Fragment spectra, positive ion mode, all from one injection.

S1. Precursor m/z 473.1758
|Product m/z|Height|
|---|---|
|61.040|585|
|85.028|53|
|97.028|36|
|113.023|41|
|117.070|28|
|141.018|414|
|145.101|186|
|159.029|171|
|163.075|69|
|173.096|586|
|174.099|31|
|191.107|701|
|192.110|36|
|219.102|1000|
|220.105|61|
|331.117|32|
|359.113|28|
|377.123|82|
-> Candidate ion formulas, none certain: C20H29N2O11+ (score 0.54, explains 98%). If C20H29N2O11+: peaks explained: 377.123 C19H21O8+, 219.102 C13H15O3+, 191.107 C12H15O2+, 173.096 C12H13O+, 163.075 C10H11O2+, 159.029 C6H7O5+, 145.101 C11H13+, 141.018 C6H5O4+, 113.023 C5H5O3+, 85.028 C4H5O2+. Eluted at 3.2 min.

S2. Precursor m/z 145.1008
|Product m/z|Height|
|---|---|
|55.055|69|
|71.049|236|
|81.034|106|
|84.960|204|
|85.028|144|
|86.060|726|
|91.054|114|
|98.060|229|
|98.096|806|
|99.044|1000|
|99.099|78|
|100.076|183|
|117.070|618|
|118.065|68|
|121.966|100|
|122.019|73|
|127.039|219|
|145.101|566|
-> Composition C11H13+; not identified further. Much of the strong signal is not assigned to this ion. Eluted at 3.3 min.

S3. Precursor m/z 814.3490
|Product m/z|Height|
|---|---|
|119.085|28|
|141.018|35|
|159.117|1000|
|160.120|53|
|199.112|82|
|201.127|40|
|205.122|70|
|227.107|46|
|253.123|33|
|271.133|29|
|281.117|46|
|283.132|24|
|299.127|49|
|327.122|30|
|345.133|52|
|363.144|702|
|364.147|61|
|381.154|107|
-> Best ion formula, uncertain: C38H56NO18+. Another ion of the same compound would help confirm this. Eluted at 3.1 min.
Annotated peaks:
- 381.154 C19H25O8+
- 363.144 C19H23O7+
- 345.133 C19H21O6+
- 299.127 C18H19O4+
- 281.117 C18H17O3+
- 227.107 C15H15O2+
- 205.122 C13H17O2+
- 201.127 C14H17O+
- 199.112 C14H15O+
- 159.117 C12H15+

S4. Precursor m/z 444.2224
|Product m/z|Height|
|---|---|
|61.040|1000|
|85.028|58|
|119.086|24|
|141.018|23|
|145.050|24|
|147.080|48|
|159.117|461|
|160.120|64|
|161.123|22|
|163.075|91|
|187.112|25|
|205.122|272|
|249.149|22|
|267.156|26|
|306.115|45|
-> Likely formula C21H30O9 ([M+NH4]+, ion C21H34NO9+). Much of the strong signal is not assigned to this ion. Eluted at 3.1 min.

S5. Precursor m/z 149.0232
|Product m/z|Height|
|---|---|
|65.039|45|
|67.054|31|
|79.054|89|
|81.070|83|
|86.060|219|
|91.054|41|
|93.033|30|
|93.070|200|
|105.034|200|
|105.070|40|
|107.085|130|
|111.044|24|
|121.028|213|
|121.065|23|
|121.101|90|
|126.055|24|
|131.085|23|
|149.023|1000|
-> Composition C8H5O3+; not identified further. Eluted at 3.3 min.

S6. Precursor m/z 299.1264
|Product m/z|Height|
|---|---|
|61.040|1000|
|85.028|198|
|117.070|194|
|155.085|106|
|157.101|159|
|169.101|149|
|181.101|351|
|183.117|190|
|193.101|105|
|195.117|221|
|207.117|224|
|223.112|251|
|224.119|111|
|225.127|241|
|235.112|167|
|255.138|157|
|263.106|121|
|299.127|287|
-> Best ion formula, uncertain: C18H19O4+. Eluted at 3.2 min.
Annotated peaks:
- 299.127 C18H19O4+ (precursor)
- 263.106 C18H15O2+ loss of 2 H2O
- 255.138 C17H19O2+ loss of CO2
- 235.112 C17H15O+ loss of CH2O2 + H2O
- 225.127 C16H17O+ loss of C2H2O3
- 224.119 C16H16O+•
- 223.112 C16H15O+ loss of C2H4O3
- 207.117 C16H15+ loss of C2H4O4
- 195.117 C15H15+ loss of C3H4O4
- 193.101 C15H13+ loss of C3H6O4
- 183.117 C14H15+ loss of C4H4O4
- 181.101 C14H13+ loss of C4H6O4
- 169.101 C13H13+ loss of C5H6O4
- 157.101 C12H13+ loss of C6H6O4
- 155.085 C12H11+ loss of C6H8O4
- 117.070 C9H9+ loss of C9H10O4
- 85.028 C4H5O2+

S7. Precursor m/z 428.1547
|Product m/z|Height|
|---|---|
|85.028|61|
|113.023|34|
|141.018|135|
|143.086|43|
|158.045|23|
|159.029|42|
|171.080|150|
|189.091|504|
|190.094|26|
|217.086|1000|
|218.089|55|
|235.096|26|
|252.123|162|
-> Best ion formula, uncertain: C19H26NO10+. Eluted at 3.4 min.
Annotated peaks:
- 252.123 C13H18NO4+ loss of C6H8O6
- 217.086 C13H13O3+
- 189.091 C12H13O2+
- 171.080 C12H11O+
- 159.029 C6H7O5+
- 143.086 C11H11+
- 141.018 C6H5O4+
- 85.028 C4H5O2+

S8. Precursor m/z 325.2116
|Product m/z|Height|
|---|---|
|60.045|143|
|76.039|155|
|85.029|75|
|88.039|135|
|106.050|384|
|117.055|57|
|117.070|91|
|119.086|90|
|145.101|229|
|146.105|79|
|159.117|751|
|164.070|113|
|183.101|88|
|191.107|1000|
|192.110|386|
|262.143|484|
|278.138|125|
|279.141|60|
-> Best ion formula, uncertain: C17H29N2O4+. Eluted at 3.1 min.
Annotated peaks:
- 262.143 C15H20NO3+ loss of C2H9NO
- 191.107 C12H15O2+ loss of C5H14N2O2
- 183.101 C10H15O3+ loss of C7H14N2O
- 164.070 C9H10NO2+ loss of C8H19NO2
- 159.117 C12H15+ loss of C5H14N2O4
- 145.101 C11H13+ loss of C6H16N2O4
- 119.086 C9H11+
- 117.070 C9H9+
- 117.055 C5H9O3+
- 106.050 C3H8NO3+
- 88.039 C3H6NO2+
- 85.029 C4H5O2+
- 76.039 C2H6NO2+
- 60.045 C2H6NO+

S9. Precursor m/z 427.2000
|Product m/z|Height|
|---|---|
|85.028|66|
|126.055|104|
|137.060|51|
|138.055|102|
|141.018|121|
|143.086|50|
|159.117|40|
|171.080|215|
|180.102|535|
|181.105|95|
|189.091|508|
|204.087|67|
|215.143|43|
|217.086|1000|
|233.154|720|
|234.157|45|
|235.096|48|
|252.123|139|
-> Fragments with one fitting formula: 143.086 C11H11+, 138.055 C7H8NO2+, 85.028 C4H5O2+. Candidate ion formulas, none certain: C19H31N4O5S+ (score 0.16, explains 100%). Eluted at 3.3 min.

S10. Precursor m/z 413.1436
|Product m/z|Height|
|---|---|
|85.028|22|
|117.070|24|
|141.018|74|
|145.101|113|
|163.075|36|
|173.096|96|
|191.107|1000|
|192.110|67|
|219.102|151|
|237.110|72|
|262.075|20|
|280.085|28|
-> Best ion formula, uncertain: C19H25O10+. Eluted at 3.3 min.
Candidates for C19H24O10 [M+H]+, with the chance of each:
- CC(Cc1ccc(C(C)C(=O)OC2OC(C(=O)O)C(O)C(O)C2O)cc1)C(=O)O 11%
- something else 89%
Annotated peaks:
- 219.102 C13H15O3+ loss of C6H10O7
- 191.107 C12H15O2+
- 173.096 C12H13O+
- 145.101 C11H13+
- 141.018 C6H5O4+

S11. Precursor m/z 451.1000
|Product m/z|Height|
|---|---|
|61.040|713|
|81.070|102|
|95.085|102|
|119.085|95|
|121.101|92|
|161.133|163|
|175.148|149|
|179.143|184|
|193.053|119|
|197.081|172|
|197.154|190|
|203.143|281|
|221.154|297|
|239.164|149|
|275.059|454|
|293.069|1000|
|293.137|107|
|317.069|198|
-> Fragments with one fitting formula: 161.133 C12H17+, 121.101 C9H13+, 119.085 C9H11+, 95.085 C7H11+, 81.070 C6H9+. Eluted at 3.4 min.

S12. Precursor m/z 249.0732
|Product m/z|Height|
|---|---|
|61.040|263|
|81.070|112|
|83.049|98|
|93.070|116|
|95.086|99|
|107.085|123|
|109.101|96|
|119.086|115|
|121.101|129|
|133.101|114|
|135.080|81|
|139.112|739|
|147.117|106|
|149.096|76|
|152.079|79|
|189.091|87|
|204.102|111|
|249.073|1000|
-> Composition C11H14NaO5+; not identified further. Another ion of the same compound would help confirm this. Eluted at 3.4 min.

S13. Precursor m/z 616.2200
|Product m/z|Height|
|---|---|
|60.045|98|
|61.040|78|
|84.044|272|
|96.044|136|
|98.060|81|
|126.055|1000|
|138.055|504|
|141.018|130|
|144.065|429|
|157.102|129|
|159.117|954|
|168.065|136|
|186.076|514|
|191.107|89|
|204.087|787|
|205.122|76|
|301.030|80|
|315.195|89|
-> Fragments with one fitting formula: 159.117 C12H15+, 157.102 C12H13+, 144.065 C6H10NO3+, 98.060 C5H8NO+, 84.044 C4H6NO+, 60.045 C2H6NO+. Candidate ion formulas, none certain: C22H38N3O17+ (score 0.09, explains 100%). Eluted at 3.3 min.

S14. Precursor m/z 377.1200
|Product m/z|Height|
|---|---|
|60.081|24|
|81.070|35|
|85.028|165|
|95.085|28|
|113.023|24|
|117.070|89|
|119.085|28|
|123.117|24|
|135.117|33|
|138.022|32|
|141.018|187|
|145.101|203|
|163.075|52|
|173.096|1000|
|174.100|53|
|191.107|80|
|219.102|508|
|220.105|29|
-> Best ion formula, uncertain: C19H21O8+. Eluted at 3.2 min.
Annotated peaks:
- 219.102 C13H15O3+ loss of C6H6O5
- 191.107 C12H15O2+ loss of C7H6O6
- 173.096 C12H13O+
- 163.075 C10H11O2+
- 145.101 C11H13+
- 141.018 C6H5O4+
- 117.070 C9H9+
- 85.028 C4H5O2+

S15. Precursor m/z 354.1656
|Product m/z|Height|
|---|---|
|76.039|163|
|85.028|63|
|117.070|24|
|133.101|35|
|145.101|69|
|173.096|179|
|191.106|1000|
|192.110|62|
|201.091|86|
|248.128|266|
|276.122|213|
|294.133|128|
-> Best ion formula, uncertain: C16H24N3O6+. Eluted at 3.3 min.
Annotated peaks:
- 294.133 C15H20NO5+ loss of CH4N2O
- 276.122 C15H18NO4+ loss of CH6N2O2
- 248.128 C14H18NO3+ loss of C2H6N2O3
- 201.091 C13H13O2+ loss of C3H11N3O4
- 191.106 C12H15O2+ loss of C4H9N3O4
- 173.096 C12H13O+ loss of C4H11N3O5
- 145.101 C11H13+
- 85.028 C4H5O2+
- 76.039 C2H6NO2+

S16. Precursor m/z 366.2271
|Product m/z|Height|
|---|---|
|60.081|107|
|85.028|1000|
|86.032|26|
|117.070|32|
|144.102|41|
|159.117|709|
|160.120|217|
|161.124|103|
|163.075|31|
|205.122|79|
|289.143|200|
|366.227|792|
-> Likely formula C20H31NO5 ([M+H]+, ion C20H32NO5+). Class: Fatty Acyls. Eluted at 3.1 min.
Annotated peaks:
- 366.227 C20H32NO5+ (precursor)
- 289.143 C17H21O4+ loss of C3H11NO
- 205.122 C13H17O2+ loss of C7H15NO3
- 159.117 C12H15+
- 144.102 C7H14NO2+
- 85.028 C4H5O2+
- 60.081 C3H10N+

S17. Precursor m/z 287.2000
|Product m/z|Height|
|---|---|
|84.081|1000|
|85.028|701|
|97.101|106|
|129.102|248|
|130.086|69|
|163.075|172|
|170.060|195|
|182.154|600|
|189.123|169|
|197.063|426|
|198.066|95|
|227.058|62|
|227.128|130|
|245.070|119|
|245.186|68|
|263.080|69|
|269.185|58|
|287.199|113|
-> Fragments with one fitting formula: 97.101 C7H13+, 85.028 C4H5O2+, 84.081 C5H10N+. Eluted at 3.2 min.

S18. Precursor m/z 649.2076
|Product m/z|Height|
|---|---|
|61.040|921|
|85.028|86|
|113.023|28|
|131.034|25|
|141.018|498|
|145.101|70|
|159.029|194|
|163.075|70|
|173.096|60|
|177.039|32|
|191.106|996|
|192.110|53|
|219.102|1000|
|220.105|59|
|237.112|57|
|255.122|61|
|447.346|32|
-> Fragments with one fitting formula: 145.101 C11H13+, 85.028 C4H5O2+. Candidate ion formulas, none certain: C26H37N2O17+ (score 0.42, explains 98%). Eluted at 3.3 min.

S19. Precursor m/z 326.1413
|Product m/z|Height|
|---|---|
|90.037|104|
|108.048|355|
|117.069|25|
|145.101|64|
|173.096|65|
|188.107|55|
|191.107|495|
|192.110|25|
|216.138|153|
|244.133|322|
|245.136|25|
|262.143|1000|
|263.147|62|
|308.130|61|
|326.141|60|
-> Candidate ion formulas, none certain: C16H24NO4S+ (score 0.90, explains 97%). Top candidate: [M+H]+ of C16H23NO4S. If C16H24NO4S+: fragments: 308.130 C16H22NO3S+, 262.143 C15H20NO3+, 244.133 C15H18NO2+, 216.138 C14H18NO+, 191.107 C12H15O2+, 188.107 C12H14NO+, 173.096 C12H13O+, 145.101 C11H13+, 108.048 C3H10NOS+, 90.037 C3H8NS+. Eluted at 3.2 min.

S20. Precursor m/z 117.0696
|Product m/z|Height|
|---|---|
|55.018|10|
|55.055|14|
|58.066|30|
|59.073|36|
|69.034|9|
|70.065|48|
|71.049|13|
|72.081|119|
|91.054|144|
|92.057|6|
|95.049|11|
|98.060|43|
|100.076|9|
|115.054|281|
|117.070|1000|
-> Fragments with one fitting formula: 115.054 C9H7+, 91.054 C7H7+, 55.055 C4H7+. Eluted at 3.2 min.

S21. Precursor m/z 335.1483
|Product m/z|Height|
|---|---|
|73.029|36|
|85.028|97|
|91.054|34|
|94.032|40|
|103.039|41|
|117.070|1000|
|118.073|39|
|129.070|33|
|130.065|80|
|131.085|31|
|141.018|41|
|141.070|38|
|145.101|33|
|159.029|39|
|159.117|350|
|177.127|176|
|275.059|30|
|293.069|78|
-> Best ion formula, uncertain: C18H23O6+. Eluted at 3.3 min.
Annotated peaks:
- 177.127 C12H17O+ loss of C6H6O5
- 159.117 C12H15+ loss of C6H8O6
- 141.018 C6H5O4+ loss of C12H18O2
- 117.070 C9H9+
- 103.039 C4H7O3+
- 85.028 C4H5O2+

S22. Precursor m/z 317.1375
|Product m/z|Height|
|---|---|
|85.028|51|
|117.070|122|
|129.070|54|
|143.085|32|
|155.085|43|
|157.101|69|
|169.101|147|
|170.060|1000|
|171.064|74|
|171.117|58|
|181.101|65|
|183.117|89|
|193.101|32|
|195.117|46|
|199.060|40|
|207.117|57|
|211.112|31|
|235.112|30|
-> Composition C18H21O5+; not identified further. Much of the strong signal is not assigned to this ion. Eluted at 3.2 min.

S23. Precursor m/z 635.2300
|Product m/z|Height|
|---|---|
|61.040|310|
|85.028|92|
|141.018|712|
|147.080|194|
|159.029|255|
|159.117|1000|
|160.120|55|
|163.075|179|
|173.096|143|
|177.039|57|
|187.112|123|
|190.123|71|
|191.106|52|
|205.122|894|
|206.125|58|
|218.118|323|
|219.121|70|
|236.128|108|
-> Fragments with one fitting formula: 159.117 C12H15+, 85.028 C4H5O2+. Candidate ion formulas, none certain: C26H39N2O16+ (score 0.23, explains 97%). Eluted at 3.2 min.

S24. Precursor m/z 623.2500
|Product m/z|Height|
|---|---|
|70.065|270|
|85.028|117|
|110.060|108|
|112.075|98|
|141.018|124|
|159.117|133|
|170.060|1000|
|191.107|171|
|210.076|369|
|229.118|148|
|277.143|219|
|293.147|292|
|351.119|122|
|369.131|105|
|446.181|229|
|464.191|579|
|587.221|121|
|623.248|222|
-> Fragments with one fitting formula: 159.117 C12H15+, 110.060 C6H8NO+, 85.028 C4H5O2+, 70.065 C4H8N+. Eluted at 3.2 min.

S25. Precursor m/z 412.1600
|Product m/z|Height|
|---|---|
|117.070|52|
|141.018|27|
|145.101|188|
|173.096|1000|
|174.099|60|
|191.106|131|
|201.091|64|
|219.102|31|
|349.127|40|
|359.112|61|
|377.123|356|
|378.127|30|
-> Best ion formula, uncertain: C19H26NO9+. Eluted at 3.4 min.
Annotated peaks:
- 377.123 C19H21O8+ loss of H2O + NH3
- 359.112 C19H19O7+ loss of 2 H2O + NH3
- 201.091 C13H13O2+
- 191.106 C12H15O2+
- 173.096 C12H13O+
- 145.101 C11H13+
- 117.070 C9H9+

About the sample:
Sample origin: Homo sapiens
Mass spectrometer: Q Exactive
Preparation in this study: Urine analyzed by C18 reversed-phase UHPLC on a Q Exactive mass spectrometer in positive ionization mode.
Material: urine
Method: C18 RP-UHPLC positive mode, Q Exactive
Clinical group: healthy
Data set: SEED Grants - - Urine
